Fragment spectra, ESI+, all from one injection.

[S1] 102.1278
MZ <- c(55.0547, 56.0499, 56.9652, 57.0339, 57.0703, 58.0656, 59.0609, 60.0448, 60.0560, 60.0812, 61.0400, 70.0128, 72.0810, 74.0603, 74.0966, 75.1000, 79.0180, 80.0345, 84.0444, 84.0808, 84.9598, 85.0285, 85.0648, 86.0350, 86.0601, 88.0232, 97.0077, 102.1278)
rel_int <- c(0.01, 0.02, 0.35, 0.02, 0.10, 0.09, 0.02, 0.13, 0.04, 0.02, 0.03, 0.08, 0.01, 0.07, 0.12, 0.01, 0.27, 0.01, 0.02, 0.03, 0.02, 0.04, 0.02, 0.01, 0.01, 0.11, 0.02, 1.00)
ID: Ion formula probably C6H16N+. Eluted at 2.5 min.

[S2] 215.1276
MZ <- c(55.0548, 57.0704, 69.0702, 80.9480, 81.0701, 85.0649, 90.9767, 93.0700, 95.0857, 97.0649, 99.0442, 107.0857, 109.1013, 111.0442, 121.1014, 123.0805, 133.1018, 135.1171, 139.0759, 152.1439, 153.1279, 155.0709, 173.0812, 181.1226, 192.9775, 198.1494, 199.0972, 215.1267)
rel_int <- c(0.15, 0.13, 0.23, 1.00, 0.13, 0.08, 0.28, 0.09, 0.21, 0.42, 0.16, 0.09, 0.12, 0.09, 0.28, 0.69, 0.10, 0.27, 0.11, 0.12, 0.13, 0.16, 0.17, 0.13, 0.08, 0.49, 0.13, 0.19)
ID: Ion formula probably C11H19O4+. Estimated probability 0.61. Eluted at 2.6 min.
Peak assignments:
  215.1267 = C11H19O4+ (precursor)
  199.0972 = C10H15O4+
  173.0812 = C8H13O4+
  155.0709 = C8H11O3+
  153.1279 = C10H17O+
  139.0759 = C8H11O2+
  135.1171 = C10H15+
  133.1018 = C10H13+
  121.1014 = C9H13+
  111.0442 = C6H7O2+
  109.1013 = C8H13+
  107.0857 = C8H11+
  99.0442 = C5H7O2+
  97.0649 = C6H9O+
  95.0857 = C7H11+
  93.0700 = C7H9+
  85.0649 = C5H9O+
  81.0701 = C6H9+
  69.0702 = C5H9+
  57.0704 = C4H9+
  55.0548 = C4H7+

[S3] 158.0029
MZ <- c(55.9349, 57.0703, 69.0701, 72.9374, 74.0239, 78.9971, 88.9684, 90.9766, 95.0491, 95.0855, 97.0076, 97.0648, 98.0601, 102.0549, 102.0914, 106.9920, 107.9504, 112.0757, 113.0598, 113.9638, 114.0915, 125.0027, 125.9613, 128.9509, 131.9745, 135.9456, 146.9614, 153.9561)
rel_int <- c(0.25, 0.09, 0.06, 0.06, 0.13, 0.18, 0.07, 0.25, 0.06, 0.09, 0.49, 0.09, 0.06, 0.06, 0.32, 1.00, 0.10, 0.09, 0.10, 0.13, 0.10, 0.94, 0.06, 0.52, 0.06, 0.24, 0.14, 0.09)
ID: Likely iron adduct ion: FeC5H10O2+. A better scan would help confirm this. Estimated probability 0.95. Eluted at 2.6 min.

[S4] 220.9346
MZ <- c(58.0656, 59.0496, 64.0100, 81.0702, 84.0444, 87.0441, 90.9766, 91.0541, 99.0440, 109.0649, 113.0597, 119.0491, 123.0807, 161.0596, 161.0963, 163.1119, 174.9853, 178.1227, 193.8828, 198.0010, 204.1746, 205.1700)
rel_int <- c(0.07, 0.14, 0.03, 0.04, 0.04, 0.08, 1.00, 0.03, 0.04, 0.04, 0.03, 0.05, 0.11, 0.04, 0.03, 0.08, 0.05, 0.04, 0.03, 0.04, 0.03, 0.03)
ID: Formula: undetermined. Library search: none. Eluted at 2.6 min.

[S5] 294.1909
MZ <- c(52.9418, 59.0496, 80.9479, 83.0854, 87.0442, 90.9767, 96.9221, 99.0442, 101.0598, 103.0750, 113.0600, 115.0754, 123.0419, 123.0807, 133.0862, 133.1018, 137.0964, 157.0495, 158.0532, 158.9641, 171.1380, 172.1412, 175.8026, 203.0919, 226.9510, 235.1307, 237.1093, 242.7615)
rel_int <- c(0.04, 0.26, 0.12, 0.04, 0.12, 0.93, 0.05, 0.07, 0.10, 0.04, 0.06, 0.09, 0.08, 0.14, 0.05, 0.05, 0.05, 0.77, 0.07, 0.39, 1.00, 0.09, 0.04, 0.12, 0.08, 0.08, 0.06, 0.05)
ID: Ion formula probably C13H28NO6+. Estimated probability 0.69. Eluted at 2.7 min.
Peak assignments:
  171.1380 = C10H19O2+
  157.0495 = C7H9O4+
  137.0964 = C9H13O+
  133.1018 = C10H13+
  133.0862 = C6H13O3+
  115.0754 = C6H11O2+
  113.0600 = C6H9O2+
  101.0598 = C5H9O2+
  99.0442 = C5H7O2+
  87.0442 = C4H7O2+
  83.0854 = C6H11+
  59.0496 = C3H7O+
Structure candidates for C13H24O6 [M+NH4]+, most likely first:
  0.34 diethyl 2-(2,2-diethoxyethyl)propanedioate, CCOC(=O)C(CC(OCC)OCC)C(=O)OCC
  0.66 none of these

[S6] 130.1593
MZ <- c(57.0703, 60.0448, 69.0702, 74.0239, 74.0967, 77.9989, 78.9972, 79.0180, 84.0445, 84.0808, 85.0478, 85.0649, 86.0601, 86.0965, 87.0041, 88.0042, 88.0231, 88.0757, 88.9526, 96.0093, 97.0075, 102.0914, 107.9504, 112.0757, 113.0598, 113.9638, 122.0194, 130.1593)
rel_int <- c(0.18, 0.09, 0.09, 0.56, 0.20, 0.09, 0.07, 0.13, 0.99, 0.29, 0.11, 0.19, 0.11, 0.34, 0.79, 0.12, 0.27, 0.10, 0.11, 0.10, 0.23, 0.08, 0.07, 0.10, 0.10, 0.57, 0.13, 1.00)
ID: Ion formula probably C8H20N+. Some main peaks are unassigned, so the spectrum may be mixed. Eluted at 2.7 min.

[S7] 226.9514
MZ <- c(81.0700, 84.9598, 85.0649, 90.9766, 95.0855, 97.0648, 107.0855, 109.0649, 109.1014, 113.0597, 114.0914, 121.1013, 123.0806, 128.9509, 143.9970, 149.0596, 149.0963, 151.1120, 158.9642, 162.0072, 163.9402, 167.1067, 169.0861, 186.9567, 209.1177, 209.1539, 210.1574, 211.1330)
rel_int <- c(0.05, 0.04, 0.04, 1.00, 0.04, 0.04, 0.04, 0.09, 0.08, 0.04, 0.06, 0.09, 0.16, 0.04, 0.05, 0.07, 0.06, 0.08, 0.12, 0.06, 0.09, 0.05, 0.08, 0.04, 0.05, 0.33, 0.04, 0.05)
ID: Formula: undetermined. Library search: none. Eluted at 2.7 min.

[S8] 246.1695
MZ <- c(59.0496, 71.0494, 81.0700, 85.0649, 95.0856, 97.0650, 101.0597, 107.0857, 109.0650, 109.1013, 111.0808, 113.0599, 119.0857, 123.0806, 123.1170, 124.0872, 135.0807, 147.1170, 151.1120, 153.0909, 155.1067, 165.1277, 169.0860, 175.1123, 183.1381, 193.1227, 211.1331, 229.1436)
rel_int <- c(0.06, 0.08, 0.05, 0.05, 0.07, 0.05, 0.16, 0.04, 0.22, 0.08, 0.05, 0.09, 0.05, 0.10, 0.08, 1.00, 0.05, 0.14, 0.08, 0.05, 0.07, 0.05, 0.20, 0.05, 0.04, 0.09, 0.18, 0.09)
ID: C12H24NO4+; most likely C12H20O4 as [M+NH4]+. No structure assigned. Eluted at 2.8 min.

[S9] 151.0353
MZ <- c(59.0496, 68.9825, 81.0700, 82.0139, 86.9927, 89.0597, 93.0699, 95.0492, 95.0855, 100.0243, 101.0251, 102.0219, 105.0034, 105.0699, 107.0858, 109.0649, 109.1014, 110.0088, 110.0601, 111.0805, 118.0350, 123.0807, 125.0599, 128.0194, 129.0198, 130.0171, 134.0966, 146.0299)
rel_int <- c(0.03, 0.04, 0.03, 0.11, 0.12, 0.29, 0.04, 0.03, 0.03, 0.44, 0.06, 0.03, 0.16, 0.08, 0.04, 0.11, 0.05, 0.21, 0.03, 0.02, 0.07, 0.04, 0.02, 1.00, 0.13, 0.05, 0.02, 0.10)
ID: Likely magnesium adduct ion: MgC5H7N2O2+. Estimated probability 0.79. Eluted at 2.8 min.

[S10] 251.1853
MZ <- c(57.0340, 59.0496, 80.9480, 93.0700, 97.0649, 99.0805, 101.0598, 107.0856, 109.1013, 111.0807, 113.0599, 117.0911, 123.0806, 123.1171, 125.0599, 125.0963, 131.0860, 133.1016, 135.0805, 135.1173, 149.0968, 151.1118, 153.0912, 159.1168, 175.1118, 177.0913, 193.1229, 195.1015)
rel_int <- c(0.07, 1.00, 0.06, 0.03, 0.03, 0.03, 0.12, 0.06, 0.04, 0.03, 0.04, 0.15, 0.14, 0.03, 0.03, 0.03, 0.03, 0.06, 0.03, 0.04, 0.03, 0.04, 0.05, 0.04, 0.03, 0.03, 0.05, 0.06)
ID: [M+H]+ of C12H26O5; best candidate, uncertain: Tetrapropylene glycol, CC(O)COC(C)COC(C)COC(C)CO. Class: Organooxygen compounds. Estimated probability 0.63. Eluted at 2.8 min.
Peak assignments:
  153.0912 = C9H13O2+
  151.1118 = C10H15O+
  133.1016 = C10H13+
  117.0911 = C6H13O2+
  113.0599 = C6H9O2+
  107.0856 = C8H11+
  101.0598 = C5H9O2+
  59.0496 = C3H7O+
  57.0340 = C3H5O+
Structure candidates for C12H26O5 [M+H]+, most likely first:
  0.63 Tetrapropylene glycol, CC(O)COC(C)COC(C)COC(C)CO
  0.07 CC(O)COC(C)COCC(C)OCC(C)O
  0.30 none of these

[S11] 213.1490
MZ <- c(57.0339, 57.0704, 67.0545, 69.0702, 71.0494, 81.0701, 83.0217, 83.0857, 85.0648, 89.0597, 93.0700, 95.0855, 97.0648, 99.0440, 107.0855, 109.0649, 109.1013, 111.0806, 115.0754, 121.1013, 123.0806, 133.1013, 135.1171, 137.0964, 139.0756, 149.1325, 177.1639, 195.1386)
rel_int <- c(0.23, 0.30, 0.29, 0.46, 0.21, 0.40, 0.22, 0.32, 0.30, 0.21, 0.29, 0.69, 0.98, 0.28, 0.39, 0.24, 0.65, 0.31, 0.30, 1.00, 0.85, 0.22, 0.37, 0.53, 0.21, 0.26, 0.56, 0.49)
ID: Losses from the precursor: H2O to 195.1386, CH2O2 + H2O to 149.1325. By mass alone: 149.1325 C11H17+, 139.0756 C8H11O2+, 137.0964 C9H13O+, 135.1171 C10H15+, 121.1013 C9H13+, 115.0754 C6H11O2+, 111.0806 C7H11O+, 109.1013 C8H13+, 109.0649 C7H9O+, 107.0855 C8H11+, 99.0440 C5H7O2+, 97.0648 C6H9O+, 95.0855 C7H11+, 93.0700 C7H9+, 89.0597 C4H9O2+, 85.0648 C5H9O+, 83.0857 C6H11+, 81.0701 C6H9+, 71.0494 C4H7O+, 69.0702 C5H9+, 67.0545 C5H7+, 57.0704 C4H9+, 57.0339 C3H5O+. Commonly read as 89.0597 (polyethylene glycol unit), though other structures fit. Formula: undetermined. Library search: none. Eluted at 2.9 min.

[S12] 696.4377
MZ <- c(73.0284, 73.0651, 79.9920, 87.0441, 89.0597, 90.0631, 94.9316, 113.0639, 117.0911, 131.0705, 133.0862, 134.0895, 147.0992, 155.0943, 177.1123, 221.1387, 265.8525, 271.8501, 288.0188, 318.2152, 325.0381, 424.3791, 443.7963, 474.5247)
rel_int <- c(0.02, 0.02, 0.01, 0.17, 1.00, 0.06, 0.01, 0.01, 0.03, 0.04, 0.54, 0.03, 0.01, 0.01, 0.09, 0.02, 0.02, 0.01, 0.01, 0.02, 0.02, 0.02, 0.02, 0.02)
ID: [M+NH4]+ of C30H62O16, probably HO-PEG15-OH, OCCOCCOCCOCCOCCOCCOCCOCCOCCOCCOCCOCCOCCOCCOCCO. Class: Organooxygen compounds. Estimated probability 0.88. Eluted at 2.9 min.
Peak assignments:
  177.1123 = C8H17O4+ (piece *CCOCCOCCOCCO)
  133.0862 = C6H13O3+ (piece *CCOCCOCCO)
  89.0597 = C4H9O2+ (piece *CCOCCO)
  87.0441 = C4H7O2+
Structure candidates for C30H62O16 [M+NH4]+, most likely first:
  0.88 HO-PEG15-OH, OCCOCCOCCOCCOCCOCCOCCOCCOCCOCCOCCOCCOCCOCCOCCO
  0.12 none of these

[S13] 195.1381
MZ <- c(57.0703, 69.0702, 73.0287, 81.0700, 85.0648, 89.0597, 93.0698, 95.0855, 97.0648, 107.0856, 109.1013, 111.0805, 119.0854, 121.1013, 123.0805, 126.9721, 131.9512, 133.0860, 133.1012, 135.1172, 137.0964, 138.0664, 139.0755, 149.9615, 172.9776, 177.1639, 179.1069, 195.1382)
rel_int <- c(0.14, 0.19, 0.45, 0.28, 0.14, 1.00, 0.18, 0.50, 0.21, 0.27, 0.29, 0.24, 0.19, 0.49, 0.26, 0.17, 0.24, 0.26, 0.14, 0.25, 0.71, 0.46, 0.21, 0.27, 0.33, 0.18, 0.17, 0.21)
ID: Losses from the precursor: C4H8 to 139.0755, C2H4O2 to 135.1172. By mass alone: 138.0664 C6H8N3O+, 137.0964 C9H13O+, 135.1172 C10H15+, 133.1012 C10H13+, 121.1013 C9H13+, 119.0854 C9H11+, 111.0805 C7H11O+, 109.1013 C8H13+, 107.0856 C8H11+, 97.0648 C6H9O+, 95.0855 C7H11+, 93.0698 C7H9+, 89.0597 C4H9O2+, 85.0648 C5H9O+, 81.0700 C6H9+, 73.0287 C3H5O2+, 69.0702 C5H9+, 57.0703 C4H9+. Commonly read as 89.0597 (polyethylene glycol unit), though other structures fit. Formula: undetermined. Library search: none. Eluted at 2.9 min.

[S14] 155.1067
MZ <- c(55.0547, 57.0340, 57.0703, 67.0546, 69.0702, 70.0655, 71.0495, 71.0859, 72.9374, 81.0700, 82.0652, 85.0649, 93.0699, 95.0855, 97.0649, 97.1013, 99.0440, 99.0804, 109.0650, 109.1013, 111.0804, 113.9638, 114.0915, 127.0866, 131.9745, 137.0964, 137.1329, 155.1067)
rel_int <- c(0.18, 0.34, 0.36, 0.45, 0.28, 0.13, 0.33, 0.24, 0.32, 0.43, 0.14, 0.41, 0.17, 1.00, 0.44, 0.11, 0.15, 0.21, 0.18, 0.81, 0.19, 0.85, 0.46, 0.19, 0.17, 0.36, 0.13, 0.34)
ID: Losses from the precursor: H2O to 137.0964, CH2O2 to 109.1013, C2H6O to 109.0650, C2H4O2 to 95.0855. By mass alone: 137.0964 C9H13O+, 127.0866 C6H11N2O+, 114.0915 C6H12NO+, 111.0804 C7H11O+, 109.1013 C8H13+, 109.0650 C7H9O+, 99.0804 C6H11O+, 99.0440 C5H7O2+, 97.1013 C7H13+, 97.0649 C6H9O+, 95.0855 C7H11+, 93.0699 C7H9+, 85.0649 C5H9O+, 82.0652 C5H8N+, 81.0700 C6H9+, 71.0859 C5H11+, 71.0495 C4H7O+, 69.0702 C5H9+, 67.0546 C5H7+, 57.0703 C4H9+, 57.0340 C3H5O+, 55.0547 C4H7+. Formula: undetermined. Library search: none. Eluted at 2.9 min.

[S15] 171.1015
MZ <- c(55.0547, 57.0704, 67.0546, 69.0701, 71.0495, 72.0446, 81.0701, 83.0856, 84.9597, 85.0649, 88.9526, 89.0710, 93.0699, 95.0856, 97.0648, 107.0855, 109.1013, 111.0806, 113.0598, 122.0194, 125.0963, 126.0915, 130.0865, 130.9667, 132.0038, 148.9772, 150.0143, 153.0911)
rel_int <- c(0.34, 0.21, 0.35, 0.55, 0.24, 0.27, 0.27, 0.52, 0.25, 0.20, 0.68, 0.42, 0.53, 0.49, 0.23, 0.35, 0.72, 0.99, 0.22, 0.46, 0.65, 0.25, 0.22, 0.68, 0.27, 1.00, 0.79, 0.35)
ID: C9H15O3+; most likely C9H14O3 as [M+H]+. No structure assigned. Estimated probability 0.89. Eluted at 2.9 min.
Peak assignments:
  153.0911 = C9H13O2+
  125.0963 = C8H13O+
  113.0598 = C6H9O2+
  111.0806 = C7H11O+
  109.1013 = C8H13+
  107.0855 = C8H11+
  97.0648 = C6H9O+
  95.0856 = C7H11+
  93.0699 = C7H9+
  85.0649 = C5H9O+
  83.0856 = C6H11+
  81.0701 = C6H9+
  71.0495 = C4H7O+
  69.0701 = C5H9+
  67.0546 = C5H7+
  57.0704 = C4H9+
  55.0547 = C4H7+

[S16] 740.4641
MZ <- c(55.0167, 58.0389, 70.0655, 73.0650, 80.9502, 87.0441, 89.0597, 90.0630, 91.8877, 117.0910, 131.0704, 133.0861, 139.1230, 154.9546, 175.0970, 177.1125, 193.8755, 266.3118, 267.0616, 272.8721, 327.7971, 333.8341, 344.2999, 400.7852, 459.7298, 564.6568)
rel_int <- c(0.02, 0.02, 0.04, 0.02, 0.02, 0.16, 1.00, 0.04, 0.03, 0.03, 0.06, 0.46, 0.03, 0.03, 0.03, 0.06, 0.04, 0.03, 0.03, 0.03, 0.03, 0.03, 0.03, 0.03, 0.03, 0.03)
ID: [M+NH4]+ of C32H66O17, probably HO-PEG16-OH, OCCOCCOCCOCCOCCOCCOCCOCCOCCOCCOCCOCCOCCOCCOCCOCCO. Class: Organooxygen compounds. Estimated probability 0.82. Eluted at 3.0 min.
Peak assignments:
  177.1125 = C8H17O4+ (piece *CCOCCOCCOCCO)
  133.0861 = C6H13O3+ (piece *CCOCCOCCO)
  131.0704 = C6H11O3+
  89.0597 = C4H9O2+ (piece *CCOCCO)
  87.0441 = C4H7O2+
Structure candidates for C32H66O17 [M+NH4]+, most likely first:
  0.82 HO-PEG16-OH, OCCOCCOCCOCCOCCOCCOCCOCCOCCOCCOCCOCCOCCOCCOCCOCCO
  0.18 none of these

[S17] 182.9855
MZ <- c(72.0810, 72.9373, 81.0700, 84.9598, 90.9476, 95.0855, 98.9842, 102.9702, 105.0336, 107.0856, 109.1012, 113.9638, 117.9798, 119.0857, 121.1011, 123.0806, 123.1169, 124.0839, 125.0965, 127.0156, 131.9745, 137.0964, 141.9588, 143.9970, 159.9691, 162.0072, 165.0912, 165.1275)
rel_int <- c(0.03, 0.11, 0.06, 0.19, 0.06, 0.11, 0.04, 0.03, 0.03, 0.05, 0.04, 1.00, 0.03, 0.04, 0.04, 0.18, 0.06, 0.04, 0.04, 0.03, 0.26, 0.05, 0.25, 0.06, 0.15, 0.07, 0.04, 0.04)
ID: Likely inorganic or metal-containing ion. Estimated probability 0.80. Eluted at 3.0 min.

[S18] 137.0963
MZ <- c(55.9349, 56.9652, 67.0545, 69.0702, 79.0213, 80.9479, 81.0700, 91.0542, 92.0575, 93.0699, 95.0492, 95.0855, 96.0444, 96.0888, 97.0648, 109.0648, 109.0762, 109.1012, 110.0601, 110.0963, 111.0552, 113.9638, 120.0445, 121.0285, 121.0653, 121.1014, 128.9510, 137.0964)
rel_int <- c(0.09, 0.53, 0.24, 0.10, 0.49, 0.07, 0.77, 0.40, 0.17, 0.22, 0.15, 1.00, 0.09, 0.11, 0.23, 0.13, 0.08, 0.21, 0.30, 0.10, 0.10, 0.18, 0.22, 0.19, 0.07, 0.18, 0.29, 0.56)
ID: Composition C9H13O+; not identified further. A better scan would help confirm this. Estimated probability 0.98. Eluted at 3.0 min.
Peak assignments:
  137.0964 = C9H13O+ (precursor)
  121.0653 = C8H9O+
  109.1012 = C8H13+
  109.0648 = C7H9O+
  97.0648 = C6H9O+
  95.0855 = C7H11+
  95.0492 = C6H7O+
  93.0699 = C7H9+
  91.0542 = C7H7+
  81.0700 = C6H9+
  69.0702 = C5H9+
  67.0545 = C5H7+
Structure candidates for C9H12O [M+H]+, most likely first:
  0.08 Mesitol, Cc1cc(C)c(O)c(C)c1
  0.04 2,3,6-Trimethylphenol, Cc1ccc(C)c(O)c1C
  0.88 none of these

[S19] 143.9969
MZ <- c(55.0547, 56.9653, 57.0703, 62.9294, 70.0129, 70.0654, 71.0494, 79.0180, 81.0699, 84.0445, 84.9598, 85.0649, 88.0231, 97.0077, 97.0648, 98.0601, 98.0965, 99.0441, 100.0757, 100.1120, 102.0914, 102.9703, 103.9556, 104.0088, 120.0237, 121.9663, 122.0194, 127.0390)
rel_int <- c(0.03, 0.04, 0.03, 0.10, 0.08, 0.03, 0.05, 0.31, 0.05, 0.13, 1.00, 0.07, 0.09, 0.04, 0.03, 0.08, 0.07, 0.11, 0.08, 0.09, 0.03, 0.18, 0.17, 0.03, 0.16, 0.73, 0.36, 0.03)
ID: By mass alone: 79.0180 C5H3O+. Formula: undetermined. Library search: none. Eluted at 3.1 min.

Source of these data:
This injection: a blank or control run
